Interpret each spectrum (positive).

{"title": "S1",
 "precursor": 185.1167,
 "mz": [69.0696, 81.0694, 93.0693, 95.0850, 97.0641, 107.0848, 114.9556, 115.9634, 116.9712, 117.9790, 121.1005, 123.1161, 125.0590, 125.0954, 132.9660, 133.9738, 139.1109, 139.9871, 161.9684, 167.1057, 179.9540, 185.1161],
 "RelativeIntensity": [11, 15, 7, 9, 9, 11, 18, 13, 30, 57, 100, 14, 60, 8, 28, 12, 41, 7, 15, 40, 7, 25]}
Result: Likely formula C10H16O3 ([M+H]+, ion C10H17O3+). Confidence 0.79. Eluted at 391 s.
Fragment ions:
- 69.0696 C5H9+
- 81.0694 C6H9+
- 93.0693 C7H9+ loss of C3H8O3
- 95.0850 C7H11+ loss of C3H6O3
- 97.0641 C6H9O+ loss of C4H8O2
- 107.0848 C8H11+ loss of C2H6O3
- 121.1005 C9H13+ loss of CH2O2 + H2O
- 123.1161 C9H15+ loss of CH2O3
- 125.0590 C7H9O2+ loss of C3H8O
- 125.0954 C8H13O+ loss of C2H4O2
- 139.1109 C9H15O+ loss of CH2O2
- 167.1057 C10H15O2+ loss of H2O
- 185.1161 C10H17O3+ precursor

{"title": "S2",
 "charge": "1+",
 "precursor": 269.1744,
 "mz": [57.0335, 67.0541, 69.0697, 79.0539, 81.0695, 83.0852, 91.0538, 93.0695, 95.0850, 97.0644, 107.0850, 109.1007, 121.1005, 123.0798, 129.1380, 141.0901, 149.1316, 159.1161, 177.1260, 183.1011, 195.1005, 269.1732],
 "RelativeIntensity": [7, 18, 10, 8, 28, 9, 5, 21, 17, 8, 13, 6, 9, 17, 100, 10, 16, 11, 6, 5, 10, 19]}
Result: The ion is C15H25O4+. Confidence 1.00. Eluted at 393 s.
Fragment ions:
- 57.0335 C3H5O+
- 67.0541 C5H7+
- 69.0697 C5H9+
- 79.0539 C6H7+
- 81.0695 C6H9+
- 83.0852 C6H11+
- 91.0538 C7H7+
- 93.0695 C7H9+
- 95.0850 C7H11+
- 97.0644 C6H9O+
- 107.0850 C8H11+
- 109.1007 C8H13+
- 121.1005 C9H13+
- 123.0798 C8H11O+
- 141.0901 C8H13O2+
- 149.1316 C11H17+
- 159.1161 C12H15+
- 177.1260 C12H17O+ loss of C3H8O3
- 183.1011 C10H15O3+ loss of C5H10O
- 195.1005 C11H15O3+ loss of C4H10O
- 269.1732 C15H25O4+ precursor

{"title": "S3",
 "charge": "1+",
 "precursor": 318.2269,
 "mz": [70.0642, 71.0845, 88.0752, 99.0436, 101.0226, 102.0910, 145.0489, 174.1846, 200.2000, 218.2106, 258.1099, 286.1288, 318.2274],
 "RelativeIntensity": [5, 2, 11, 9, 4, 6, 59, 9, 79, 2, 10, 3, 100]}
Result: Best ion formula, uncertain: C16H32NO5+. Confidence 0.69. Eluted at 393 s.
Structure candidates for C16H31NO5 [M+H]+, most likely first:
- CCCCCCCCN(CCO)CCOC(=O)CCC(=O)O (in silico) 16%
- not listed 84%
Fragment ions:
- 70.0642 C4H8N+
- 88.0752 C4H10NO+
- 99.0436 C5H7O2+
- 101.0226 C4H5O3+
- 102.0910 C5H12NO+
- 145.0489 C6H9O4+
- 174.1846 C10H24NO+
- 200.2000 C12H26NO+
- 318.2274 C16H32NO5+ precursor

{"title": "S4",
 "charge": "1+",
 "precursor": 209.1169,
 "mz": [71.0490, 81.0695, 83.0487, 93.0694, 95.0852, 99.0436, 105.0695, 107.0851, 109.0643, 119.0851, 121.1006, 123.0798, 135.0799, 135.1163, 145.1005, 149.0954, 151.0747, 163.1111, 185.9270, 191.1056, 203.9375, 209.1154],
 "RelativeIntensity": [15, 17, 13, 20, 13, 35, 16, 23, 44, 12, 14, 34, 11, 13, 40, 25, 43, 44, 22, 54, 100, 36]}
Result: The ion is C12H17O3+. Confidence 1.00. Eluted at 394 s.
Fragment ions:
- 71.0490 C4H7O+
- 81.0695 C6H9+
- 83.0487 C5H7O+
- 93.0694 C7H9+
- 95.0852 C7H11+
- 99.0436 C5H7O2+
- 105.0695 C8H9+
- 107.0851 C8H11+
- 109.0643 C7H9O+
- 119.0851 C9H11+ loss of C3H6O3
- 121.1006 C9H13+ loss of C3H4O3
- 123.0798 C8H11O+ loss of C4H6O2
- 135.0799 C9H11O+ loss of C3H6O2
- 135.1163 C10H15+ loss of C2H2O3
- 145.1005 C11H13+ loss of CH2O2 + H2O
- 149.0954 C10H13O+ loss of C2H4O2
- 151.0747 C9H11O2+ loss of C3H6O
- 163.1111 C11H15O+ loss of CH2O2
- 191.1056 C12H15O2+ loss of H2O
- 209.1154 C12H17O3+ precursor

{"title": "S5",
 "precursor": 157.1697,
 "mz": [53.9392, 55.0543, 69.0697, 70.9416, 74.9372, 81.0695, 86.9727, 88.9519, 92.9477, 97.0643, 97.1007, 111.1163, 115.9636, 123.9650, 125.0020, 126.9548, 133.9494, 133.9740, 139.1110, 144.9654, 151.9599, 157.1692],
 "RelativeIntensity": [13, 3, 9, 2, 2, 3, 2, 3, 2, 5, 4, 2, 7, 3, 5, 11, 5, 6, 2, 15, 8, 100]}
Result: Best ion formula, uncertain: C9H21N2+. Eluted at 394 s.

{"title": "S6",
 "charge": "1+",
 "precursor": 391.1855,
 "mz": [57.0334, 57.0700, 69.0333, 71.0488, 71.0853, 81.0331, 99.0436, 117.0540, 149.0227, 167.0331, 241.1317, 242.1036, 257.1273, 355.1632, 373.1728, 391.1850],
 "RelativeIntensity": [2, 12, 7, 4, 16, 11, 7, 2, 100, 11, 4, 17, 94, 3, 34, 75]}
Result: Likely formula C20H26N2O6 ([M+H]+, ion C20H27N2O6+). Confidence 0.74. Eluted at 394 s.
Fragment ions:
- 57.0700 C4H9+
- 69.0333 C4H5O+
- 71.0853 C5H11+
- 81.0331 C5H5O+
- 99.0436 C5H7O2+
- 149.0227 C8H5O3+
- 167.0331 C8H7O4+
- 242.1036 C14H14N2O2+•
- 257.1273 C15H17N2O2+
- 373.1728 C20H25N2O5+ loss of H2O
- 391.1850 C20H27N2O6+ precursor

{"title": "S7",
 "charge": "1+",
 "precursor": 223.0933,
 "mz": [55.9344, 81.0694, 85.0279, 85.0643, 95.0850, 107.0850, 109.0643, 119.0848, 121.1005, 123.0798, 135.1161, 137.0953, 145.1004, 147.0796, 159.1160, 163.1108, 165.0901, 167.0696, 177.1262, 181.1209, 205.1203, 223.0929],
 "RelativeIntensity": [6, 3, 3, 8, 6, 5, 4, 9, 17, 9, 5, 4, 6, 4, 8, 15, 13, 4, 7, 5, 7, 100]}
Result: Likely formula C10H16O4 ([M+Na]+, ion C10H16NaO4+). Confidence 0.80. Eluted at 396 s.
Fragment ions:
- 81.0694 C6H9+
- 85.0279 C4H5O2+
- 85.0643 C5H9O+
- 95.0850 C7H11+
- 107.0850 C8H11+
- 109.0643 C7H9O+
- 119.0848 C9H11+
- 121.1005 C9H13+
- 123.0798 C8H11O+
- 137.0953 C9H13O+ loss of CH3NaO3
- 147.0796 C10H11O+ loss of H5NaO3
- 165.0901 C10H13O2+ loss of H3NaO2
- 167.0696 C9H11O3+ loss of CH5NaO
- 223.0929 C10H16NaO4+ precursor

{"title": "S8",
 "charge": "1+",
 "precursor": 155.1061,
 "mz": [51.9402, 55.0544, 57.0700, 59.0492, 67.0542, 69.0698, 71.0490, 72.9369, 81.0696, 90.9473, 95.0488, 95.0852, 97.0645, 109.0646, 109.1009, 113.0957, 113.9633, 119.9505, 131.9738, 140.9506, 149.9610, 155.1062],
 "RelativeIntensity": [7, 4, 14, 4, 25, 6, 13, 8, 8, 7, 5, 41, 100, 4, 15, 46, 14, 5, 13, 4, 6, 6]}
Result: Likely formula C9H14O2 ([M+H]+, ion C9H15O2+). Confidence 0.82. Eluted at 398 s.
Structure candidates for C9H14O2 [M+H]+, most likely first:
- non-7-ene-2,4-dione, CC=CCCC(=O)CC(C)=O 19%
- 4-methyloct-3-ene-2,7-dione, CC(=O)C=C(C)CCC(C)=O 11%
- 3-ethylideneheptane-2,6-dione, CC=C(CCC(C)=O)C(C)=O 8%
- not listed 62%
Fragment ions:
- 57.0700 C4H9+ loss of C5H6O2
- 67.0542 C5H7+ loss of C4H8O2
- 69.0698 C5H9+ loss of C4H6O2
- 71.0490 C4H7O+ loss of C5H8O
- 81.0696 C6H9+ loss of C3H6O2
- 95.0488 C6H7O+ loss of C3H8O
- 95.0852 C7H11+ loss of C2H4O2
- 97.0645 C6H9O+ loss of C3H6O
- 109.1009 C8H13+ loss of CH2O2
- 113.0957 C7H13O+ loss of C2H2O
- 155.1062 C9H15O2+ precursor

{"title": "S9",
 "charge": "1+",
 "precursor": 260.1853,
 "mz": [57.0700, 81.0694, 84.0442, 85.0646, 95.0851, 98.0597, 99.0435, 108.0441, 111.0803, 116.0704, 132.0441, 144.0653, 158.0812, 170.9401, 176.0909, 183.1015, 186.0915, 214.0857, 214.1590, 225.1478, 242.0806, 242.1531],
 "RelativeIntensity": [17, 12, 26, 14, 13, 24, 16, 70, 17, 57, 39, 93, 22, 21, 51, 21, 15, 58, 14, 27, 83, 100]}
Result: Best ion formula, uncertain: C13H26NO4+. This scan alone may not settle the call. Confidence 0.86. Eluted at 399 s.
Fragment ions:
- 57.0700 C4H9+
- 81.0694 C6H9+
- 85.0646 C5H9O+
- 95.0851 C7H11+
- 99.0435 C5H7O2+
- 111.0803 C7H11O+
- 158.0812 C7H12NO3+
- 176.0909 C7H14NO4+ loss of C6H12
- 183.1015 C10H15O3+ loss of C3H11NO
- 225.1478 C13H21O3+ loss of H2O + NH3

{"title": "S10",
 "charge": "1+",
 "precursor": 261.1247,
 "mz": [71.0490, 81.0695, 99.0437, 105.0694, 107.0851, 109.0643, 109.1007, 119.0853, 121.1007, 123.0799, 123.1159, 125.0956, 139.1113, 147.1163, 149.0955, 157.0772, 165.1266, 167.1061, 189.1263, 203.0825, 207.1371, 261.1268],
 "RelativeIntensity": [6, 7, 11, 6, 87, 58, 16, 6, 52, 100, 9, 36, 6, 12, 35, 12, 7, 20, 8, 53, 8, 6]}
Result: Best ion formula, uncertain: C14H17N2O3+. The call may need more than this one scan. Confidence 0.80. Eluted at 402 s.
Structure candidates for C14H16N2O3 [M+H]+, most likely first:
- O=C(O)CCCNCC(=O)c1c[nH]c2ccccc12 (in silico) 10%
- N-(4-acetylphenyl)-2-(2-oxopyrrolidin-1-yl)acetamide, CC(=O)c1ccc(NC(=O)CN2CCCC2=O)cc1 5%
- not listed 85%
Fragment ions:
- 71.0490 C4H7O+
- 81.0695 C6H9+
- 99.0437 C5H7O2+
- 105.0694 C8H9+
- 107.0851 C8H11+
- 109.0643 C7H9O+
- 109.1007 C8H13+
- 119.0853 C9H11+
- 121.1007 C9H13+
- 123.0799 C8H11O+
- 125.0956 C8H13O+
- 147.1163 C11H15+
- 149.0955 C10H13O+
- 165.1266 C11H17O+ loss of C3N2O2
- 167.1061 C10H15O2+ loss of C4H2N2O
- 189.1263 C13H17O+ loss of CN2O2

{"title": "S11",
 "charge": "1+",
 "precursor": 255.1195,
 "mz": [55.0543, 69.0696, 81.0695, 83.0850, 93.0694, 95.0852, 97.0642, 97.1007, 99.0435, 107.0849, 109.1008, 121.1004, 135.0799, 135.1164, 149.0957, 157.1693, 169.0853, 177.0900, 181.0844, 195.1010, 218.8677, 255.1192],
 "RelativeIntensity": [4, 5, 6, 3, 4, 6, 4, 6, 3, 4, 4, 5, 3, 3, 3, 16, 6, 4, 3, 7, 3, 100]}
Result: By mass alone: 109.1008 C8H13+, 97.1007 C7H13+, 95.0852 C7H11+, 93.0694 C7H9+, 83.0850 C6H11+, 81.0695 C6H9+, 69.0696 C5H9+, 55.0543 C4H7+. Eluted at 405 s.

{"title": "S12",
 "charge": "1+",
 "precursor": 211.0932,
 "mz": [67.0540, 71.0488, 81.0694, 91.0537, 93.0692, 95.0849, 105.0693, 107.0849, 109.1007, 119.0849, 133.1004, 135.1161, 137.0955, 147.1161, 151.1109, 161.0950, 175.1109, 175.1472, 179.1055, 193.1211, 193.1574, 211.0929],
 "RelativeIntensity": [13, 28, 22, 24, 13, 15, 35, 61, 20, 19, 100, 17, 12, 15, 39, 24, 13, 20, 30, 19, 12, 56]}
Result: Best ion formula, uncertain: C9H16NaO4+. This scan alone may not settle the call. Eluted at 406 s.

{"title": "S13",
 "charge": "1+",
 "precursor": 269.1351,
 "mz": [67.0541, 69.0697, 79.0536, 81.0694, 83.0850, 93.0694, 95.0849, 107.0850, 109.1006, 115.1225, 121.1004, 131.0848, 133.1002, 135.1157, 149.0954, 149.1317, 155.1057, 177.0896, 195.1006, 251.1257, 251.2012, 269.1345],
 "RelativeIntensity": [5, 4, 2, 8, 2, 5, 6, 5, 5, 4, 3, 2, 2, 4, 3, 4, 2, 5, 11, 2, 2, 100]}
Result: Best ion formula, uncertain: C12H22NaO5+. This ion alone may not settle the call. Confidence 0.82. Eluted at 406 s.
Fragment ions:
- 67.0541 C5H7+
- 69.0697 C5H9+
- 79.0536 C6H7+
- 81.0694 C6H9+
- 83.0850 C6H11+
- 93.0694 C7H9+
- 95.0849 C7H11+
- 107.0850 C8H11+
- 109.1006 C8H13+
- 121.1004 C9H13+
- 131.0848 C10H11+
- 133.1002 C10H13+
- 135.1157 C10H15+
- 149.0954 C10H13O+
- 149.1317 C11H17+
- 155.1057 C9H15O2+
- 177.0896 C11H13O2+ loss of CH9NaO3
- 195.1006 C11H15O3+ loss of CH7NaO2
- 251.1257 C12H20NaO4+ loss of H2O
- 269.1345 C12H22NaO5+ precursor

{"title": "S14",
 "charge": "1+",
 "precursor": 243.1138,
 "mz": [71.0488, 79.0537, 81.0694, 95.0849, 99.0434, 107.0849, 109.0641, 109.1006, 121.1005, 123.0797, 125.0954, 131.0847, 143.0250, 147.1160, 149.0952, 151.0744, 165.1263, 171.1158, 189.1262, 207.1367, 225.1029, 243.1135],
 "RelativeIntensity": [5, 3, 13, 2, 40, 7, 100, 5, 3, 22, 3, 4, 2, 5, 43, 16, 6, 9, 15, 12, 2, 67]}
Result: Best ion formula, uncertain: C13H20ClO2+. The call may need more than this one scan. Confidence 0.51. Eluted at 407 s.
Fragment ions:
- 71.0488 C4H7O+
- 81.0694 C6H9+
- 99.0434 C5H7O2+
- 107.0849 C8H11+
- 109.0641 C7H9O+
- 109.1006 C8H13+
- 123.0797 C8H11O+
- 131.0847 C10H11+
- 147.1160 C11H15+ loss of C2H5ClO2
- 149.0952 C10H13O+ loss of C3H7ClO
- 151.0744 C9H11O2+ loss of C4H9Cl
- 165.1263 C11H17O+ loss of C2H3ClO
- 171.1158 C13H15+ loss of H5ClO2
- 189.1262 C13H17O+ loss of H3ClO
- 207.1367 C13H19O2+ loss of HCl
- 243.1135 C13H20ClO2+ precursor

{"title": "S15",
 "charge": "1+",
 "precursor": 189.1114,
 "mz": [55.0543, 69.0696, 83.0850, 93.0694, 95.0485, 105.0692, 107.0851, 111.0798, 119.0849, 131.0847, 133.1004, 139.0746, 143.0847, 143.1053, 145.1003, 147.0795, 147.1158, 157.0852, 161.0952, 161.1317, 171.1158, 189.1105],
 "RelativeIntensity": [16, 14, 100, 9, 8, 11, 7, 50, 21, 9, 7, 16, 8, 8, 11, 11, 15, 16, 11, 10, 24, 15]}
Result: [M+H]+ of C9H16O4; a weak lead is Azelaic acid, O=C(O)CCCCCCCC(=O)O or something close to it. Confidence 0.53. Eluted at 407 s.
Structure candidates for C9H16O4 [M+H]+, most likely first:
- Suberic acid monomethyl ester, COC(=O)CCCCCCC(=O)O 8%
- Azelaic acid, O=C(O)CCCCCCCC(=O)O 4%
- not listed 88%
Fragment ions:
- 55.0543 C4H7+
- 69.0696 C5H9+
- 83.0850 C6H11+
- 93.0694 C7H9+ loss of C2H8O4
- 95.0485 C6H7O+ loss of C3H10O3
- 105.0692 C8H9+ loss of CH8O4
- 107.0851 C8H11+ loss of CH6O4
- 111.0798 C7H11O+ loss of C2H6O3
- 139.0746 C8H11O2+ loss of CH6O2
- 143.1053 C8H15O2+ loss of CH2O2
- 157.0852 C8H13O3+ loss of CH4O
- 189.1105 C9H17O4+ precursor

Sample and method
Source given for the study: environmental samples
Study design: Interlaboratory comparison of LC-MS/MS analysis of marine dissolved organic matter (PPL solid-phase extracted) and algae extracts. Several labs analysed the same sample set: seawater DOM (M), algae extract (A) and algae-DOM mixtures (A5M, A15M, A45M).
Material: algae extract
Extract: PPL solid-phase extraction
Method: laboratory 16
Study: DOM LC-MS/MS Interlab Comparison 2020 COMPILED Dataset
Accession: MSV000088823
